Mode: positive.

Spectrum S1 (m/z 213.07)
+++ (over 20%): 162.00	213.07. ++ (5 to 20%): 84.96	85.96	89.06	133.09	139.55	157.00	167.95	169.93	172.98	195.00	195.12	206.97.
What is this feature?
Best ion formula, uncertain: C8H14NaO5+. Another ion of the same compound would help confirm this. RT 0.7 min.

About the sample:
Acquired on: maXis
Sample metadata: method: RP C18 LC-MS/MS positive, maXis qTOF; run type: blank
Title: AMG 500 antibiotics 09222016
